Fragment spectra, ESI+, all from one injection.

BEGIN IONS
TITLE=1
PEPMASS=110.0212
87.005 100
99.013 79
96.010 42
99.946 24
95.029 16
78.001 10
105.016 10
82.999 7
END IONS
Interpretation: Likely magnesium adduct ion: MgC2H4N3O+. A better scan would help confirm this. Estimated probability 0.90. tR 2.7 min.

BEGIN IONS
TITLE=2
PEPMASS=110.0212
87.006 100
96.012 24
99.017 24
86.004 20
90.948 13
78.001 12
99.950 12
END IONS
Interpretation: No formula scored well. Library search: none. tR 2.1 min.

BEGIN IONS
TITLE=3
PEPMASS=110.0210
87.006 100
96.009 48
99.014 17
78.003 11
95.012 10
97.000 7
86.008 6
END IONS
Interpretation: No formula scored well. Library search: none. tR 2.3 min.

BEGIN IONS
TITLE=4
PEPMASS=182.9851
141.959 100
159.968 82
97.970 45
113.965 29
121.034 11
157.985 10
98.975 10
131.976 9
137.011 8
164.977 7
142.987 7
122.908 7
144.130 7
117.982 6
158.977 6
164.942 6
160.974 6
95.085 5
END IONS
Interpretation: Likely inorganic or metal-containing ion. Estimated probability 0.80. tR 2.1 min.

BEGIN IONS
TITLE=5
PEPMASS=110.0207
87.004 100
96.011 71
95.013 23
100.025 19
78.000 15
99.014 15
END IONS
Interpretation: Likely magnesium adduct ion: MgC2H4N3O+. A better scan would help confirm this. Estimated probability 0.87. tR 2.6 min.

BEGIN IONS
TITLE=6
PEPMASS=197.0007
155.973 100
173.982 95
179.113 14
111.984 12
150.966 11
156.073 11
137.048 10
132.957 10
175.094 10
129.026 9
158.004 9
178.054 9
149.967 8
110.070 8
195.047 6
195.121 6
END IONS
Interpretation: Likely inorganic or metal-containing ion. Estimated probability 0.80. tR 2.5 min.

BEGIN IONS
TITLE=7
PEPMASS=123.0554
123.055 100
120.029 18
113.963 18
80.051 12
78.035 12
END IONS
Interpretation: Best ion formula, uncertain: C6H7N2O+. A better scan would help confirm this. tR 2.3 min.

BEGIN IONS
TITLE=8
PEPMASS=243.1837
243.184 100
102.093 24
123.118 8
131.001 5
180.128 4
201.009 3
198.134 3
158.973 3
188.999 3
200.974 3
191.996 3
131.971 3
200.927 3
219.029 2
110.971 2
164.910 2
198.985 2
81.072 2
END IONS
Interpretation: No formula scored well. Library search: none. tR 2.0 min.

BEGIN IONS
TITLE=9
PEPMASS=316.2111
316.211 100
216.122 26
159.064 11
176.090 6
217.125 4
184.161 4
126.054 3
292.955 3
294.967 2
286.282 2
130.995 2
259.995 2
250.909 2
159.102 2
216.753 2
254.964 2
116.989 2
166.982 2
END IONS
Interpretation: Best ion formula, uncertain: C16H30NO5+. A better scan would help confirm this. Estimated probability 0.71. tR 2.1 min.
Structure candidates for C16H29NO5 [M+H]+, most likely first: COC(=O)CCC(=O)OCCN1C(C)(C)CC(O)CC1(C)C, p=0.28; C=C(CC(=O)OC)OOCCN1C(C)(C)CC(O)CC1(C)C, p=0.06; not listed, p=0.66
Peak assignments: 126.054 C6H8NO2+; 159.064 C7H11O4+; 159.102 C8H15O3+; 216.122 C10H18NO4+; 316.211 C16H30NO5+ precursor

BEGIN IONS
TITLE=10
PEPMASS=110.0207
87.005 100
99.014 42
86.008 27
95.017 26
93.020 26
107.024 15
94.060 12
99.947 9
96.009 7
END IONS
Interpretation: Likely magnesium adduct ion: MgC2H4N3O+. A better scan would help confirm this. Estimated probability 0.90. tR 2.7 min.

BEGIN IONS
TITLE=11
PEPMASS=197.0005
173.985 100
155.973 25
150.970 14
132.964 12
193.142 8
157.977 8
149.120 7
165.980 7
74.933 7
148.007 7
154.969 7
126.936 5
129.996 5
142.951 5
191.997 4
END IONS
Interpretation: Likely inorganic or metal-containing ion. Estimated probability 0.80. tR 2.6 min.

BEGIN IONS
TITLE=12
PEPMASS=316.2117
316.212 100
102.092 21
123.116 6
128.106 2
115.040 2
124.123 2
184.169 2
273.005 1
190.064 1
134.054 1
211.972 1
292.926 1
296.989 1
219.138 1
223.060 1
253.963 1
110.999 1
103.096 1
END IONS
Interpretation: Ion C16H30NO5+, likely [M+H]+ of C16H29NO5; structure open. Estimated probability 0.87. tR 2.3 min.
Structure candidates for C16H29NO5 [M+H]+, most likely first: COC(=O)CCC(=O)OCCN1C(C)(C)CC(O)CC1(C)C, p=0.11; CC1(C)CC(OC(=O)CCCC(=O)O)CC(C)(C)N1CCO (in silico), p=0.03; COC(=O)CCC(=O)OC1CC(C)(C)N(CCO)C(C)(C)C1 (in silico), p=0.03; not listed, p=0.83
Peak assignments: 102.092 C5H12NO+; 115.040 C5H7O3+; 123.116 C9H15+; 128.106 C7H14NO+; 184.169 C11H22NO+; 316.212 C16H30NO5+ precursor

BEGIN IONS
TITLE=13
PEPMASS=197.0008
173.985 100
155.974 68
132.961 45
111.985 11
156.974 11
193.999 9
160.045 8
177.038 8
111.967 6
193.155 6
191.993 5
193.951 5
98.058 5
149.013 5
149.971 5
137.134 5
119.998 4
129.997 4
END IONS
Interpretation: Likely inorganic or metal-containing ion. Estimated probability 0.80. tR 2.5 min.

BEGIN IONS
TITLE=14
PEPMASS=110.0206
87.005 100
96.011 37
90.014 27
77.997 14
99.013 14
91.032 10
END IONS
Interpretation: Likely magnesium adduct ion: MgC2H4N3O+. A better scan would help confirm this. Estimated probability 0.90. tR 2.8 min.

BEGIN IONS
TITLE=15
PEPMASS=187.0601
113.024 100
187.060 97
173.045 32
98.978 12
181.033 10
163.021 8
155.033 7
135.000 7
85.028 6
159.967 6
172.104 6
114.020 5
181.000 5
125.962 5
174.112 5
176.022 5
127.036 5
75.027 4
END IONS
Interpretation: Ion C8H11O5+, likely [M+H]+ of C8H10O5; structure open. Estimated probability 0.83. tR 2.3 min.
Peak assignments: 85.028 C4H5O2+; 113.024 C5H5O3+ (loss of C3H6O2); 155.033 C7H7O4+ (loss of CH4O); 173.045 C7H9O5+ (loss of CH2); 187.060 C8H11O5+ precursor

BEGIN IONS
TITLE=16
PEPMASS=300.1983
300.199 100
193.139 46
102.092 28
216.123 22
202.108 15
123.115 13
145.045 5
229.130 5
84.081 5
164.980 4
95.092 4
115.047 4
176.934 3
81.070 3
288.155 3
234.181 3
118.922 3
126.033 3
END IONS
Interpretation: Best ion formula, uncertain: C12H30NO7+. This spectrum alone may not be enough to confirm it. Estimated probability 0.56. tR 2.6 min.
Peak assignments: 81.070 C6H9+; 123.115 C9H15+; 202.108 C9H16NO4+ (loss of C3H14O3); 216.123 C10H18NO4+ (loss of C2H12O3); 300.199 C12H30NO7+ precursor

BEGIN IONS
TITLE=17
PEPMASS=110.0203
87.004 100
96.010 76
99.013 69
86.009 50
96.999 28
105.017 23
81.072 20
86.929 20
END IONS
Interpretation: Likely magnesium adduct ion: MgC2H7O2Na+. A better scan would help confirm this. Estimated probability 0.80. tR 2.6 min.

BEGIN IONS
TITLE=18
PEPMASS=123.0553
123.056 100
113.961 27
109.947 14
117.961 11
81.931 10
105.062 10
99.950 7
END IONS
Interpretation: Best ion formula, uncertain: C6H7N2O+. tR 2.6 min.

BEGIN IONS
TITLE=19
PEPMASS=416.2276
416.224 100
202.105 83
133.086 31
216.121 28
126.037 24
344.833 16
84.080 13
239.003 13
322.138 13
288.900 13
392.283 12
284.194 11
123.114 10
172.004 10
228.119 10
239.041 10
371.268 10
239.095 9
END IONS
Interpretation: Ion C20H34NO8+, likely [M+H]+ of C20H33NO8; structure open. A better scan would help confirm this. Estimated probability 0.90. tR 2.6 min.
Structure candidates for C20H33NO8 [M+H]+, most likely first: COC(=O)CCC(=O)OCCN1C(C)(C)CC(OC(=O)CCC(=O)O)CC1(C)C (in silico), p=0.14; not listed, p=0.86
Peak assignments: 84.080 C5H10N+; 133.086 C6H13O3+; 202.105 C9H16NO4+; 216.121 C10H18NO4+; 416.224 C20H34NO8+ precursor

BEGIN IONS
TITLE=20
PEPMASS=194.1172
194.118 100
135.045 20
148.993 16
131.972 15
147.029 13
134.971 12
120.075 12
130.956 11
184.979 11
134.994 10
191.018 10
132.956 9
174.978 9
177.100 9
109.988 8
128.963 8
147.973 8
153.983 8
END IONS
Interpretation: Composition C11H16NO2+; not identified further. A better scan would help confirm this. tR 2.5 min.

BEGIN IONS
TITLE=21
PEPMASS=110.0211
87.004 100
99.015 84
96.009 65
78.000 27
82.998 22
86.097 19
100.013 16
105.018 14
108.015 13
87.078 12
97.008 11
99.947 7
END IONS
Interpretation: No formula scored well. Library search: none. tR 2.2 min.

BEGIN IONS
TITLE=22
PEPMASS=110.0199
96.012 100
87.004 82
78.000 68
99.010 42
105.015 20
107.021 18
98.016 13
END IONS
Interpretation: Likely magnesium adduct ion: MgC2H7O2Na+. A better scan would help confirm this. Estimated probability 0.80. tR 2.2 min.

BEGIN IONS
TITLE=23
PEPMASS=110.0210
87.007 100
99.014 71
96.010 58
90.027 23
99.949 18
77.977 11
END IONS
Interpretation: Likely magnesium adduct ion: MgC2H4N3O+. A better scan would help confirm this. Estimated probability 0.88. tR 2.7 min.

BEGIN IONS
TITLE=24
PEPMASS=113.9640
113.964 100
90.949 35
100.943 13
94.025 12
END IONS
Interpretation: Likely inorganic or metal-containing ion. A better scan would help confirm this. Estimated probability 0.76. tR 2.4 min.

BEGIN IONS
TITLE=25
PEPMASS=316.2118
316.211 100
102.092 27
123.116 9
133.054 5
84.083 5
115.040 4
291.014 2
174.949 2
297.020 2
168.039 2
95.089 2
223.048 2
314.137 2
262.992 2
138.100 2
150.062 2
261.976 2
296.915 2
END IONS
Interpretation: Ion C16H30NO5+, likely [M+H]+ of C16H29NO5; structure open. A better scan would help confirm this. Estimated probability 0.85. tR 2.3 min.
Structure candidates for C16H29NO5 [M+H]+, most likely first: COC(=O)CCC(=O)OCCN1C(C)(C)CC(O)CC1(C)C, p=0.09; CC1(C)CC(OC(=O)CCCC(=O)O)CC(C)(C)N1CCO (in silico), p=0.03; not listed, p=0.88
Peak assignments: 102.092 C5H12NO+; 115.040 C5H7O3+; 123.116 C9H15+; 316.211 C16H30NO5+ precursor

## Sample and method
Mass spectrometer: maXis
Run type: blank
Dataset: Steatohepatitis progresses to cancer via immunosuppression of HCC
